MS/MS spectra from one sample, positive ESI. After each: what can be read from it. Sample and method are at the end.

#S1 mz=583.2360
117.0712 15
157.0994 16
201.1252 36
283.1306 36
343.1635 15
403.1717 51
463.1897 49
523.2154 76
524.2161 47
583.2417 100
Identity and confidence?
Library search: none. No confident formula. Mass differences fit C2H4O2 to 523.2154, C6H12O6 to 403.1717. Retention time: 5.3 min.

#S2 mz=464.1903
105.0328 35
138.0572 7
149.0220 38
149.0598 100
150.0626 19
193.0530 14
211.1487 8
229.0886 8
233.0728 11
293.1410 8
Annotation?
Ion C23H30NO9+, likely [M+NH4]+ of C23H26O9; structure open. Class: Benzene and substituted derivatives. This scan alone may not settle the call. (p = 0.90). Retention time: 5.4 min.
Ranked candidates for C23H26O9 [M+NH4]+: O=C(OCCOCCOC(=O)c1ccccc1C(=O)OCCOCCO)c1ccccc1 (in silico) (0.07); O=C(OCCOCCOCCOCCOC(=O)c1ccccc1C(=O)O)c1ccccc1 (in silico) (0.07); other (0.86)
Peak formulas, by exact mass: 149.0598 C9H9O2+; 149.0220 C8H5O3+; 105.0328 C7H5O+

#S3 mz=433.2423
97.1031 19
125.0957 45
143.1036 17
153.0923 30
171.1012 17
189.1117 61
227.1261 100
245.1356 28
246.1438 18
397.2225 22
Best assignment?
Ion formula probably C21H37O9+. Retention time: 5.2 min.
Peak formulas, by exact mass: 397.2225 C21H33O7+ loss of 2 H2O; 227.1261 C12H19O4+; 189.1117 C9H17O4+; 171.1012 C9H15O3+; 125.0957 C8H13O+

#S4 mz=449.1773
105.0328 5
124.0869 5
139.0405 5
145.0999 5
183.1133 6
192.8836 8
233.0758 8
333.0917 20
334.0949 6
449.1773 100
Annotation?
Ion formula probably C21H30NaO9+. This scan alone may not settle the call. Retention time: 5.3 min.

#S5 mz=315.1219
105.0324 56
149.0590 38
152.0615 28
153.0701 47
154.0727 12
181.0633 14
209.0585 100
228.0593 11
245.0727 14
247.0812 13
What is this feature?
Tentatively Diethylene glycol dibenzoate, O=C(OCCOCCOC(=O)c1ccccc1)c1ccccc1 or a related isomer (C18H18O5, [M+H]+). (p = 0.57). Retention time: 5.2 min.
Ranked candidates for C18H18O5 [M+H]+: Diethylene glycol dibenzoate, O=C(OCCOCCOC(=O)c1ccccc1)c1ccccc1 (0.43); (2-methylpropan-2-yl)oxy 2-benzoylbenzenecarboperoxoate, CC(C)(C)OOOC(=O)c1ccccc1C(=O)c1ccccc1 (0.11); other (0.46)
Peak formulas, by exact mass: 209.0585 C14H9O2+ loss of C4H10O3; 181.0633 C13H9O+ loss of C5H10O4; 153.0701 C12H9+ loss of C6H10O5; 152.0615 C12H8+•; 149.0590 C9H9O2+ loss of C9H10O3; 105.0324 C7H5O+

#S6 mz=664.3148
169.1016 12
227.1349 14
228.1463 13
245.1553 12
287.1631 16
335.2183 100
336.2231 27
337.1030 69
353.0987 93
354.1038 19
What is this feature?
Ion formula probably C30H50NO15+. This ion alone may not settle the call. Retention time: 5.6 min.

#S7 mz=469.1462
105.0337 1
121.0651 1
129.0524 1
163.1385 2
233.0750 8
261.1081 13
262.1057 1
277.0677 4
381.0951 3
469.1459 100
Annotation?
Ion formula probably C23H26NaO9+. This scan alone may not settle the call. (p = 0.77). Retention time: 5.4 min.
Peak formulas, by exact mass: 469.1459 precursor; 277.0677 C12H14NaO6+ loss of C11H12O3; 261.1081 C13H18NaO4+; 129.0524 C4H10NaO3+; 121.0651 C8H9O+; 105.0337 C7H5O+

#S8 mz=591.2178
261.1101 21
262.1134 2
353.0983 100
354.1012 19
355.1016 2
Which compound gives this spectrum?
Ion C31H36NaO10+, likely [M+Na]+ of C31H36O10; structure open. (p = 0.72). Retention time: 5.5 min.
Peak formulas, by exact mass: 353.0983 C18H18NaO6+

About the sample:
Mass spectrometer: maXis
Study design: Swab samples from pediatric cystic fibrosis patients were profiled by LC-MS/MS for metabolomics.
Run type: blank
Method: maXis LC-MS/MS
Dataset: Pediatric CF samples
Keywords: Cystic fibrosis, pediatric
MassIVE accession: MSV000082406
